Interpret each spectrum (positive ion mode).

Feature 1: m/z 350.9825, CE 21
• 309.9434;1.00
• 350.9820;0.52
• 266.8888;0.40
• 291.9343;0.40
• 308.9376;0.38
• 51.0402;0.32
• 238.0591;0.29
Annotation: Reads as inorganic or metal-containing ion. (p = 0.80). tR 1565 s.

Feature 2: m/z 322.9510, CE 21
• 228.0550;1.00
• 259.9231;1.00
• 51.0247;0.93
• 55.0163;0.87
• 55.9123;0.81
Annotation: Reads as inorganic or metal-containing ion. A better scan would help confirm this. (p = 0.78). tR 1565 s.

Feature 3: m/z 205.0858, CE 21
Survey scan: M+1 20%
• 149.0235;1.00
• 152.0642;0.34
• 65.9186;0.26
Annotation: Best ion formula, uncertain: C12H13O3+. (p = 0.79). tR 1559 s.
Ranked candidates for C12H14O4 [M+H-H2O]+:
  Monobutyl phthalate, CCCCOC(=O)c1ccccc1C(=O)O (0.11)
  not listed (0.89)
Peak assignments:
  149.0235: C8H5O3+ (loss of C4H8)

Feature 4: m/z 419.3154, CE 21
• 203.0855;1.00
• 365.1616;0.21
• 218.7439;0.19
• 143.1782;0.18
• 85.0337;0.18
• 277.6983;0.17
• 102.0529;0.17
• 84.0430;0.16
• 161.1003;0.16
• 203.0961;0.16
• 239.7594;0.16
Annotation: Best ion formula, uncertain: C26H43O4+. A better scan would help confirm this. Much of the strong signal is not assigned to this ion. tR 1560 s.

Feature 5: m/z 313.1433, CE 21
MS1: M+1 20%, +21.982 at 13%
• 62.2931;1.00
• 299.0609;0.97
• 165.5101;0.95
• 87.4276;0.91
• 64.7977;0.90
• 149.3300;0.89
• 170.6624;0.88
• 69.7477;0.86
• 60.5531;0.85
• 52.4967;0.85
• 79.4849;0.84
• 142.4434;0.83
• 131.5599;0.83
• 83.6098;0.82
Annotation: Best ion formula, uncertain: C19H21O4+. A better scan would help confirm this. Much of the strong signal is not assigned to this ion. tR 1565 s.

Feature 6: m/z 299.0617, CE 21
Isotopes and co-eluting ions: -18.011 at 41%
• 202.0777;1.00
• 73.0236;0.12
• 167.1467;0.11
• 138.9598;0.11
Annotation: Best ion formula, uncertain: C20H12OP+. Possibly formed in the source. tR 1555 s.

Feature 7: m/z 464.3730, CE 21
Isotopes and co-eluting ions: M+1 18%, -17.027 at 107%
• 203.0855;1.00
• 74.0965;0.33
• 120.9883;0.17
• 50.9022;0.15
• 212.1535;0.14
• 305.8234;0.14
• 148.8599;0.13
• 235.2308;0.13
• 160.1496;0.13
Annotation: Best ion formula, uncertain: C28H50NO4+. tR 1558 s.

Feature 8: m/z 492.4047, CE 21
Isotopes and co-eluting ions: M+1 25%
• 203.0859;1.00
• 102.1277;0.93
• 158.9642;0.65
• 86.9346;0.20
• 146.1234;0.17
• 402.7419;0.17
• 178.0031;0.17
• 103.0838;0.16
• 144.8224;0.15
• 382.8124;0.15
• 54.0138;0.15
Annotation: Best ion formula, uncertain: C30H54NO4+. A better scan would help confirm this. tR 1553 s.

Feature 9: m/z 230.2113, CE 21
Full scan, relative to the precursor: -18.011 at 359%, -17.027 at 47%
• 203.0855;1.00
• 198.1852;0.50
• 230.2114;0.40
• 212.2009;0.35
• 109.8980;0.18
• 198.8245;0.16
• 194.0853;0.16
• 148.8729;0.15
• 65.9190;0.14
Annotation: Ion formula C13H28NO2+; adduct and structure open. A better scan would help confirm this. Much of the strong signal is not assigned to this ion. tR 1563 s.

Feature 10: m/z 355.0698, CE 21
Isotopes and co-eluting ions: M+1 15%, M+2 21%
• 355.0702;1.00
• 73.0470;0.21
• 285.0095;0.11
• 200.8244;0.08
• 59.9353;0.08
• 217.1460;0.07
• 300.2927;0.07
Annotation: Reads as siloxane background ion. A better scan would help confirm this. (p = 0.93). tR 1566 s.

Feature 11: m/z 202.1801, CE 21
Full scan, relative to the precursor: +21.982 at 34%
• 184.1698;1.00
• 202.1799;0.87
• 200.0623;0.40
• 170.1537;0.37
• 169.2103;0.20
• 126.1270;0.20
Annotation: Ion C11H24NO2+, likely [M+H]+ of C11H23NO2; structure open. (p = 0.85). tR 1560 s.
Peak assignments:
  126.1270: C8H16N+ (loss of C3H8O2)
  170.1537: C10H20NO+ (loss of CH4O)
  184.1698: C11H22NO+ (loss of H2O)
  202.1799: C11H24NO2+ (precursor)

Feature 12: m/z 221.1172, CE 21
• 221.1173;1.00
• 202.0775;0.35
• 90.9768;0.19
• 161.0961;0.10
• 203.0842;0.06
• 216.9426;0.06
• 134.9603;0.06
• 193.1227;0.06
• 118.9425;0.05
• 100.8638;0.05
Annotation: Best ion formula, uncertain: C13H17O3+. Possibly formed in the source. The spectrum may be mixed. tR 1555 s.

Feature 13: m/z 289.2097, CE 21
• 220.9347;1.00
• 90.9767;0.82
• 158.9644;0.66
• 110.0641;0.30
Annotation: Reads as inorganic or metal-containing ion. (p = 0.80) The spectrum may be mixed. tR 1560 s.

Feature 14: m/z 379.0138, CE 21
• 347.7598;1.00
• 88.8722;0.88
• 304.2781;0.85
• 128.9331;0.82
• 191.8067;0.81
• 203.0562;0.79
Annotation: Reads as inorganic or metal-containing ion. (p = 0.65). tR 1565 s.

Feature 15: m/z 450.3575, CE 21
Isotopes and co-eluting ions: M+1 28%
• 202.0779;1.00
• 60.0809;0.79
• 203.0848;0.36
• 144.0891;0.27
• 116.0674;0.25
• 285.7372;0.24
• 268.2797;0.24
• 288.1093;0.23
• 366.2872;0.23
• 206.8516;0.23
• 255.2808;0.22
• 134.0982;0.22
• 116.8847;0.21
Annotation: Best ion formula, uncertain: C27H48NO4+. Much of the strong signal is not assigned to this ion. tR 1555 s.

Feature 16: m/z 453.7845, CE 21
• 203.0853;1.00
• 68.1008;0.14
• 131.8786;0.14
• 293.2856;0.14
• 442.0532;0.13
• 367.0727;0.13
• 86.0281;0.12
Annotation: Reads as inorganic or metal-containing ion. A better scan would help confirm this. (p = 0.78) The spectrum may be mixed. tR 1565 s.

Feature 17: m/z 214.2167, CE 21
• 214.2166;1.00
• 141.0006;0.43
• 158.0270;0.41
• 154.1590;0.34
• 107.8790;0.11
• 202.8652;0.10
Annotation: Best ion formula, uncertain: C13H28NO+. tR 1564 s.

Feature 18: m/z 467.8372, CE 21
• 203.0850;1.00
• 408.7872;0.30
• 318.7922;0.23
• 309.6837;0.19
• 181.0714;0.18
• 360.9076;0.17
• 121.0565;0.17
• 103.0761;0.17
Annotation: Reads as inorganic or metal-containing ion. A better scan would help confirm this. (p = 0.78). tR 1561 s.

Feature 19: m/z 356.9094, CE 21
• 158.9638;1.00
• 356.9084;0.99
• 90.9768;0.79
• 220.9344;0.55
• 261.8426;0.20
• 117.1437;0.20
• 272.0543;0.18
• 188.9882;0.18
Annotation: Reads as inorganic or metal-containing ion. (p = 0.80). tR 1553 s.

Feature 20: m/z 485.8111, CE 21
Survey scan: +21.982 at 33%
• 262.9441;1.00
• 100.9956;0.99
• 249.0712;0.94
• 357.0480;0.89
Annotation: Reads as inorganic or metal-containing ion. A better scan would help confirm this. (p = 0.78). tR 1565 s.

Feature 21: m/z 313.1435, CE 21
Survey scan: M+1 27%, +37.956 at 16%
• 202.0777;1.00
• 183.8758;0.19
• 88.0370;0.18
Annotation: Best ion formula, uncertain: C19H21O4+. (p = 0.62). tR 1556 s.
Peak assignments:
  202.0777: C16H10+•

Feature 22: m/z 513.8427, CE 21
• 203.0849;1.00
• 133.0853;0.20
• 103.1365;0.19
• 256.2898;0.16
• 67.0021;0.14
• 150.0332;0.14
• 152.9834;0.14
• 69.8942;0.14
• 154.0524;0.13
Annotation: Reads as inorganic or metal-containing ion. A better scan would help confirm this. (p = 0.78). tR 1558 s.

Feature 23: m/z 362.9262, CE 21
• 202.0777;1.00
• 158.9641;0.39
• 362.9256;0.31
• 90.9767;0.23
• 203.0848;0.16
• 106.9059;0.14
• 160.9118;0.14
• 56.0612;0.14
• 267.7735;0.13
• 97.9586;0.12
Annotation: Likely salt cluster ion: C5H5O10Na6+. (p = 0.86). tR 1555 s.

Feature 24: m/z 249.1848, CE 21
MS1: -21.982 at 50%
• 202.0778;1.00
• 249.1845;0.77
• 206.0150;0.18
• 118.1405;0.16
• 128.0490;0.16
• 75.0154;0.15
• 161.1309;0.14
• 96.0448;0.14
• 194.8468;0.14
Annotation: Not annotated. tR 1556 s.

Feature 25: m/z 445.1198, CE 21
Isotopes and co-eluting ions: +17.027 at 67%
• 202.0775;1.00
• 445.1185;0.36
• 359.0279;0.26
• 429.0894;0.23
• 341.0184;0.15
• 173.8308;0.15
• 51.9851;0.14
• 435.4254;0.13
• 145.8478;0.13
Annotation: Reads as siloxane background ion. A better scan would help confirm this. (p = 0.93). tR 1554 s.

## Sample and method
Source: Homo sapiens; human cytomegalovirus
Instrument: Thermo Orbitrap Exploris 240
Method: positive mode, reversed phase C18
Time: 72 hours post infection
Material: cultured primary fibroblast cells
Treatment: HCMV infection with vehicle (water)
Strain: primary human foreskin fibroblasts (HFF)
Run details: dna synthesis inhibtor: H20 Time
Dataset: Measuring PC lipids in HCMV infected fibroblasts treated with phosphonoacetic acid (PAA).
